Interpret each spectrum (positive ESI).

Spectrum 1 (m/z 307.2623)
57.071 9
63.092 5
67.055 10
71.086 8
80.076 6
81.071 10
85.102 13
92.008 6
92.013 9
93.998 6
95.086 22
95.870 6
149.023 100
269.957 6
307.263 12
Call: Composition C20H35O2+; not identified further. A better scan would help confirm this. Some main peaks are unassigned, so the spectrum may be mixed. RT 43.4 min.

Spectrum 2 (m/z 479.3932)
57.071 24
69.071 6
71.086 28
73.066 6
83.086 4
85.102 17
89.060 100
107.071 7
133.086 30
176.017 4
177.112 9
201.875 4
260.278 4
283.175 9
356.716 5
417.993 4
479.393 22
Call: [M+H]+ of C26H54O7; a weak lead is 3,6,9,12,15,18-Hexaoxadotriacontan-1-ol, CCCCCCCCCCCCCCOCCOCCOCCOCCOCCOCCO or something close to it. (p = 0.66). RT 43.4 min.
Chance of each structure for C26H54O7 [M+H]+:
3,6,9,12,15,18-Hexaoxadotriacontan-1-ol, CCCCCCCCCCCCCCOCCOCCOCCOCCOCCOCCO: 66%
something else: 34%
Fragment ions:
57.071: C4H9+
69.071: C5H9+
71.086: C5H11+
73.066: C4H9O+
83.086: C6H11+
85.102: C6H13+
107.071: C4H11O3+
283.175: C12H27O7+
479.393: C26H55O7+ (precursor)

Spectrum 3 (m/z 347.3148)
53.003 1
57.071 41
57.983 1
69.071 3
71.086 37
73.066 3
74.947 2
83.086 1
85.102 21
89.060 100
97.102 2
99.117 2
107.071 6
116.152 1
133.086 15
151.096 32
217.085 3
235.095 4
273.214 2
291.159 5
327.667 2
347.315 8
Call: [M+H]+ of C20H42O4; a weak lead is 2-[2-(2-tetradecoxyethoxy)ethoxy]ethanol, CCCCCCCCCCCCCCOCCOCCOCCO or something close to it. Likely class: Organooxygen compounds. (p = 0.59). RT 43.5 min.
Chance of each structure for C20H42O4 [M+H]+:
2-[2-(2-tetradecoxyethoxy)ethoxy]ethanol, CCCCCCCCCCCCCCOCCOCCOCCO: 59%
something else: 41%
Fragment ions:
57.071: C4H9+
71.086: C5H11+
85.102: C6H13+
107.071: C4H11O3+
151.096: C6H15O4+
347.315: C20H43O4+ (precursor)

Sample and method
Instrument: Q Exactive
Run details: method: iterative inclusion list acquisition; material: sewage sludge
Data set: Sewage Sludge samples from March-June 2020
